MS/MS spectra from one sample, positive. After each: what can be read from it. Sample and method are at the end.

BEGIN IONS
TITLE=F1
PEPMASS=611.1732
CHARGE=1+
111.0439 3
129.0543 2
129.1023 1
136.0618 100 C5H6N5+
137.0649 3
150.0771 5 C6H8N5+
195.0052 2
227.0313 10
232.0828 4
250.0935 23
252.0728 1
268.1042 5
313.2356 1
323.0526 12
341.0632 2
344.0747 6
348.0703 3
362.0858 13
458.1056 4
462.1035 1
476.1179 30
477.1203 3
END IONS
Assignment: Tentatively COCC1OC(n2cnc3c(N)ncnc32)C(OP(=O)(O)OCC2OC(n3cnc4c(N)ncnc43)C(O)C2O)C1O or a related isomer (C21H27N10O10P, [M+H]+). Likely class: Purine nucleotides. tR 0.6 min.

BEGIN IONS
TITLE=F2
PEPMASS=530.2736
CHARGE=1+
102.0550 2
110.0714 2 C5H8N3+
112.0869 3 C5H10N3+
116.0707 3 C5H10NO2+
120.0808 2 C8H10N+
129.1022 7 C6H13N2O+
136.0758 2
147.1130 2
201.1232 3 C9H17N2O3+
203.1028 2 C8H15N2O4+
215.1391 2
226.1185 2
229.1548 3 C11H21N2O3+
240.1455 11
244.1290 2
251.1135 2
263.1392 21 C14H19N2O3+
268.1405 52 C11H18N5O3+
269.1447 3
302.1503 5 C16H20N3O3+
383.2041 11 C16H27N6O5+ (loss of C9H9NO)
530.2722 100 C25H36N7O6+ (precursor)
END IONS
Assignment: Ion C25H36N7O6+, likely [M+H]+ of C25H35N7O6; structure open. tR 2.4 min.
Ranked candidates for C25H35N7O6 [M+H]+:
N=C(N)NCCCC(NC(=O)C1CCC(=O)N1)C(=O)N1CCCC1C(=O)NC(Cc1ccccc1)C(=O)O (in silico), p=0.18
none of these, p=0.82

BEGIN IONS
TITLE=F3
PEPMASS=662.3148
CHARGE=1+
120.0808 17 C8H10N+
129.1022 24 C6H13N2O+
133.0607 9 C4H9N2O3+
169.0974 11 C8H13N2O2+
183.1493 44 C10H19N2O+
211.1441 26 C11H19N2O2+
227.1028 10
263.1027 9
270.1085 78
280.1290 14
346.1611 16
383.1927 50
389.1818 39
417.1770 46
502.2661 46
514.1912 10
530.2606 15 C26H36N5O7+ (loss of C4H8N2O3)
532.2034 51 C24H30N5O9+ (loss of C6H14N2O)
549.2304 100 C24H33N6O9+ (loss of C6H11NO)
550.2313 14
645.2887 19 C30H41N6O10+ (loss of NH3)
662.3145 71 C30H44N7O10+ (precursor)
END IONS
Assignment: Ion C30H44N7O10+, likely [M+H]+ of C30H43N7O10; structure open. tR 2.5 min.

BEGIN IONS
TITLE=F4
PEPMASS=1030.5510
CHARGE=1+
193.9161 1
226.1185 1
326.1171 1
328.1154 1
401.1170 1
464.2478 2
501.4211 1
589.2955 4
773.4588 1
834.4328 1
875.1167 1
898.4952 1
916.5133 5
941.5413 6
942.5405 1
984.9315 1
995.5147 2
996.5183 1
1012.5450 4 C46H75N11NaO13+ (loss of H2O)
1013.5279 48 C46H74N10NaO14+ (loss of NH3)
1014.5291 14
1030.5538 100 C46H77N11NaO14+ (precursor)
END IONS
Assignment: Tentatively CCC(C)C(NC(=O)C(CCC(=O)O)NC(=O)C(CC(C)C)NC(=O)C(CCC(N)=O)NC(=O)C1CCCN1C(=O)C(N)C(C)C)C(=O)NC(C(=O)N1CCCC1C(=O)NC(CC(N)=O)C(=O)O)C(C)C or a related isomer (C46H77N11O14, [M+Na]+). This ion alone may not settle the call. tR 3.3 min.

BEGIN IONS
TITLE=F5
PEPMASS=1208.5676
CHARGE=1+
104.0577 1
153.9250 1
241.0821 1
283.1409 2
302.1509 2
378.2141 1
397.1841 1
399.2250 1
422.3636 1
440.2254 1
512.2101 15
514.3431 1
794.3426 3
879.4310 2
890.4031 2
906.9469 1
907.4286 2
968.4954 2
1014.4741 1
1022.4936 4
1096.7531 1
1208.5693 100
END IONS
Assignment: Best ion formula, uncertain: C54H86N11O16S2+. This ion alone may not settle the call. tR 3.5 min.

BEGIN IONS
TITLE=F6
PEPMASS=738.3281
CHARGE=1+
120.0812 1 C8H10N+
129.1022 4 C6H13N2O+
136.0757 1 C8H10NO+
169.1336 1 C9H17N2O+
201.1231 1 C9H17N2O3+
229.1547 1 C11H21N2O3+
231.0981 1
244.1286 2
245.1132 1
463.2161 2
491.2114 6
496.2033 1
509.2221 2
564.2631 4
592.2606 3
610.2697 14
611.2727 1
693.3071 5 C29H46N6NaO12+ (loss of CH3NO)
694.3050 1
720.3141 4 C30H47N7NaO12+ (loss of H2O)
721.3044 6 C30H46N6NaO13+ (loss of NH3)
738.3281 100 C30H49N7NaO13+ (precursor)
END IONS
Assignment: Ion C30H49N7NaO13+, likely [M+Na]+ of C30H49N7O13; structure open. tR 2.2 min.

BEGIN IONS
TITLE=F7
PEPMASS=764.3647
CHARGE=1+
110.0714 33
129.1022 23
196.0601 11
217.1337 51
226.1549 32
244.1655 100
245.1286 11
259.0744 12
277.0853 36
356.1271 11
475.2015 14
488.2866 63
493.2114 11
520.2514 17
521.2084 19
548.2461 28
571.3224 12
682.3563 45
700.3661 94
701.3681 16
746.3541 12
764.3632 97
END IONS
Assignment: Neutral losses: H2O to 746.3541. tR 1.8 min.

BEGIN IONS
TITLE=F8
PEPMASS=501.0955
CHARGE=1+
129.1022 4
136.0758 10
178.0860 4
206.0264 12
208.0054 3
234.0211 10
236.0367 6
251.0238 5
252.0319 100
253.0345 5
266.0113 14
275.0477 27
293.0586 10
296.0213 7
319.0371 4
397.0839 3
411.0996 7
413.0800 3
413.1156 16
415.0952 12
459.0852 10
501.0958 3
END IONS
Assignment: Neutral losses: C2H2O to 459.0852, C3H2O3 to 415.0952. By mass alone: 136.0758 C8H10NO+. Ranked ion formulas (unconfirmed): C23H21N2O9S+ (100% of fragment height). tR 1.2 min.

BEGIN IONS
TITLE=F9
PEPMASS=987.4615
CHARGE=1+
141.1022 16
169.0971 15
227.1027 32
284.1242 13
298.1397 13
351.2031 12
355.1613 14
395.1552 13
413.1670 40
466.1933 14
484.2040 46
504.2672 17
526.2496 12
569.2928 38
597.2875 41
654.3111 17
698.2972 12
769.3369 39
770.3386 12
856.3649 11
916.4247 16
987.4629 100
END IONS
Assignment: Unknown. tR 2.8 min.

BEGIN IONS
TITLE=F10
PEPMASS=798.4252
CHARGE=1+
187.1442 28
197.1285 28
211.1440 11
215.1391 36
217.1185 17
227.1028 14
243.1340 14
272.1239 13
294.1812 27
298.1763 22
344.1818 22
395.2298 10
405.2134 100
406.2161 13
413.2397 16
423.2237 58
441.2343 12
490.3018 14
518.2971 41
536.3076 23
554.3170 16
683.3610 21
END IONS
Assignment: No confident match or formula. tR 3.1 min.

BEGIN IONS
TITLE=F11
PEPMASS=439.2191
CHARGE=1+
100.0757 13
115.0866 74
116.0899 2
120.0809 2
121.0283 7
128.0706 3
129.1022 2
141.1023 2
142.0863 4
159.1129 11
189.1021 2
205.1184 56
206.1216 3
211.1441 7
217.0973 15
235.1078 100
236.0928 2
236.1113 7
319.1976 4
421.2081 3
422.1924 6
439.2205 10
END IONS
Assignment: Ranked ion formulas (unconfirmed): C20H31N4O7+ (95% of fragment height). The first would be C20H30N4O7 as [M+H]+. If C20H31N4O7+: fragments: 422.1924 C20H28N3O7+, 235.1078 C12H15N2O3+, 217.0973 C12H13N2O2+, 211.1441 C11H19N2O2+, 205.1184 C8H17N2O4+, 159.1129 C7H15N2O2+, 121.0283 C7H5O2+, 115.0866 C5H11N2O+, 100.0757 C5H10NO+. tR 2.5 min.

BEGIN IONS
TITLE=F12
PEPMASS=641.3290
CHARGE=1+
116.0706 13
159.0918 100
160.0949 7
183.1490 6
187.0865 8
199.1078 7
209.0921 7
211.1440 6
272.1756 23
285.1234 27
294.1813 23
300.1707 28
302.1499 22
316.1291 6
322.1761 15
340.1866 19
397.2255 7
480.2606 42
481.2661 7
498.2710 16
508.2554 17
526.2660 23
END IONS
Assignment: By mass alone: 159.0918 C10H11N2+, 116.0706 C5H10NO2+. Commonly read as 159.0918 (tryptophan immonium), though other structures fit. tR 3.5 min.

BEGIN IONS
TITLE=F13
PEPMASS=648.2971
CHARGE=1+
101.0710 100 C4H9N2O+
110.0714 9 C5H8N3+
118.0863 10 C5H12NO2+
129.0658 7 C5H9N2O2+
129.1023 22 C6H13N2O+
136.0757 7 C8H10NO+
159.0917 16 C10H11N2+
187.1078 8 C8H15N2O3+
189.0872 11 C7H13N2O4+
199.0714 69 C8H11N2O4+
216.0979 15 C8H14N3O4+
217.0821 16
263.1389 12 C14H19N2O3+
287.1384 42 C16H19N2O3+
298.1187 14 C16H16N3O3+
304.1658 21 C16H22N3O3+
315.1454 8
327.1299 51
345.1406 25
414.2137 15
531.2197 14
594.2520 9 C25H36N7O10+ (loss of C4H6)
END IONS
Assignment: Ion C29H42N7O10+, likely [M+H]+ of C29H41N7O10; structure open. This scan alone may not settle the call. tR 2.7 min.

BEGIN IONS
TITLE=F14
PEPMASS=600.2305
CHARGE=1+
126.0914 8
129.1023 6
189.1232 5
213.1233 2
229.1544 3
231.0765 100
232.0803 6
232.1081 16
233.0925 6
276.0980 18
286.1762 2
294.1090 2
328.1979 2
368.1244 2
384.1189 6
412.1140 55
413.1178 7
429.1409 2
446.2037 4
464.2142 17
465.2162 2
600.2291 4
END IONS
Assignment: By mass alone: 129.1023 C6H13N2O+, 126.0914 C7H12NO+. Ranked ion formulas (unconfirmed): C28H34N5O10+ (100% of fragment height). tR 3.1 min.

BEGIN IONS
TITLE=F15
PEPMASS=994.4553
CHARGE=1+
116.0706 10 C5H10NO2+
233.1285 54 C13H17N2O2+
244.0925 9 C9H14N3O5+
261.1235 100 C14H17N2O3+
279.1340 10
341.1094 8
358.1359 9
359.1199 16
374.2076 8
376.1869 43
391.1611 7
443.1560 8
460.1829 7
488.1775 9
489.2711 12
505.2046 11
506.1857 17
556.2406 8
573.2676 9
574.2477 8
591.2775 15
619.2740 16
END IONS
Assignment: Best ion formula, uncertain: C47H64N9O15+. tR 3.6 min.

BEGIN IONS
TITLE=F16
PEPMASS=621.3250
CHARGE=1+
110.0713 2
116.0706 3
120.0808 1
126.0550 5 C6H8NO2+
129.1021 3
167.1179 1
187.1079 3
195.1127 9 C10H15N2O2+
203.1025 1
213.0869 2
213.1233 44 C10H17N2O3+
214.1268 3
215.1025 2
217.1338 1
310.1397 2
310.1761 35 C15H24N3O4+
311.1797 3
312.1556 3
381.2133 2
407.2289 100
408.2322 14
409.2078 2
END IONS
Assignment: Best ion formula, uncertain: C29H45N6O9+. This ion alone may not settle the call. tR 1.9 min.

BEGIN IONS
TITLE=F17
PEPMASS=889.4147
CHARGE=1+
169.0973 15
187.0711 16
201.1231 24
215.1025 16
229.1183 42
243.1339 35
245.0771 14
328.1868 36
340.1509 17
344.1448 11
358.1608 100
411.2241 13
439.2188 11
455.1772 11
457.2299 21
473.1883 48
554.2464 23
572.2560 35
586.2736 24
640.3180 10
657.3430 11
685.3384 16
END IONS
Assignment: By mass alone: 169.0973 C8H13N2O2+. tR 3.1 min.

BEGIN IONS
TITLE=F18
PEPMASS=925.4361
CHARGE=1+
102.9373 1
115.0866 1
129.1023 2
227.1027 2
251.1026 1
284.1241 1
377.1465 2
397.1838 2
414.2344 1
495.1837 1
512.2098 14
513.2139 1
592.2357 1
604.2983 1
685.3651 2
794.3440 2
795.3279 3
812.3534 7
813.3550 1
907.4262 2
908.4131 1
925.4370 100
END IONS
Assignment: Neutral losses: H2O to 907.4262. By mass alone: 129.1023 C6H13N2O+, 115.0866 C5H11N2O+. tR 2.3 min.

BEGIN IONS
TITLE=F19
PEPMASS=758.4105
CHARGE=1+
120.0808 2
129.1021 2
171.1128 2
199.1075 7 C9H15N2O3+
217.1336 12 C13H17N2O+
227.1026 31 C10H15N2O4+
229.1181 4
229.1544 1
245.1284 12 C14H17N2O2+
247.1289 3
268.1656 8 C13H22N3O3+
273.1599 2
316.1656 2
326.1710 5
344.1815 100
345.1849 8
387.2391 4
471.2246 4
491.2501 6 C24H35N4O7+
588.3024 14 C29H42N5O8+ (loss of C8H14N2O2)
589.3066 3
659.3399 2
END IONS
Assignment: Ion C37H56N7O10+, likely [M+H]+ of C37H55N7O10; structure open. Likely class: Carboxylic acids and derivatives. tR 3.4 min.
Ranked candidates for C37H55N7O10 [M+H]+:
CC(NC(=O)C(N)C(C)C)C(=O)N1CCCC1C(=O)NC(Cc1ccccc1)C(=O)N1CCCC1C(=O)NC(CCC(=O)O)C(=O)NC(C(=O)O)C(C)C (in silico), p=0.22
none of these, p=0.78

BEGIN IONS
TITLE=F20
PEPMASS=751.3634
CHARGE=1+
120.0808 18 C8H10N+
136.0759 17 C8H10NO+
166.0864 40 C9H12NO2+
169.1336 23 C9H17N2O+
197.1284 26 C10H17N2O2+
209.0921 13 C10H13N2O3+
213.1233 10 C10H17N2O3+
229.1546 8 C11H21N2O3+
233.1287 29 C13H17N2O2+
261.1234 39 C14H17N2O3+
263.1390 81 C14H19N2O3+
293.1130 9
326.1710 66 C15H24N3O5+
342.1813 15 C19H24N3O3+
360.1915 26 C19H26N3O4+
374.1708 11 C19H24N3O5+
392.1821 12 C19H26N3O6+
461.2397 27
489.2343 100 C24H33N4O7+
490.2382 13
588.3020 10 C29H42N5O8+ (loss of C9H9NO2)
751.3677 24 C38H51N6O10+ (precursor)
END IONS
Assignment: [M+H]+ of C38H50N6O10; probably CC(C)C(NC(=O)C1CCCN1C(=O)C(N)Cc1ccc(O)cc1)C(=O)NC(CCC(=O)O)C(=O)N1CCCC1C(=O)NC(Cc1ccccc1)C(=O)O or a near isomer. Likely class: Carboxylic acids and derivatives. tR 3.4 min.
Ranked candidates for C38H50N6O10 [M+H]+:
CC(C)C(NC(=O)C1CCCN1C(=O)C(N)Cc1ccc(O)cc1)C(=O)NC(CCC(=O)O)C(=O)N1CCCC1C(=O)NC(Cc1ccccc1)C(=O)O, p=0.78
none of these, p=0.22

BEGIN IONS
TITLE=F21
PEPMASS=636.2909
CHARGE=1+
176.0376 27 C6H10NO3S+
201.1233 5 C9H17N2O3+
217.0819 4
231.0797 3
245.1859 5 C12H25N2O3+
249.0903 3
259.0747 17
277.0853 10
302.1170 3
310.1031 6 C13H16N3O6+
314.1711 5 C14H24N3O5+
328.0960 3
346.1068 14
348.0860 8
356.0910 8 C14H18N3O6S+
374.1017 100 C14H20N3O7S+
375.1048 8
392.1122 51 C14H22N3O8S+
393.1154 4
441.1788 4
459.1908 12
487.1858 4 C20H31N4O8S+ (loss of C6H15NO3)
END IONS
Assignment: Best ion formula, uncertain: C26H46N5O11S+. tR 3.0 min.

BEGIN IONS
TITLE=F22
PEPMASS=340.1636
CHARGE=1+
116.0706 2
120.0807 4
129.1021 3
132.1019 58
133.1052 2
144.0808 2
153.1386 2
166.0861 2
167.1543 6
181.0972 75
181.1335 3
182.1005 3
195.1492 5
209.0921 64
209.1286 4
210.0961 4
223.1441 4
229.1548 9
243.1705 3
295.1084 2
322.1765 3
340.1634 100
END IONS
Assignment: By mass alone: 167.1543 C10H19N2+, 132.1019 C6H14NO2+, 120.0807 C8H10N+. tR 2.4 min.

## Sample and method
Organism: Streptomyces sp.
MS platform: Q Exactive
Preparation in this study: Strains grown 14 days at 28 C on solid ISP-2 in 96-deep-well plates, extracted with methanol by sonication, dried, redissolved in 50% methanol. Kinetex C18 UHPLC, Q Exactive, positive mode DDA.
Material: culture extract
Time: 14 days
Medium: ISP-2 agar
Method: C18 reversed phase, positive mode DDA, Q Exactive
Extract: methanol
Data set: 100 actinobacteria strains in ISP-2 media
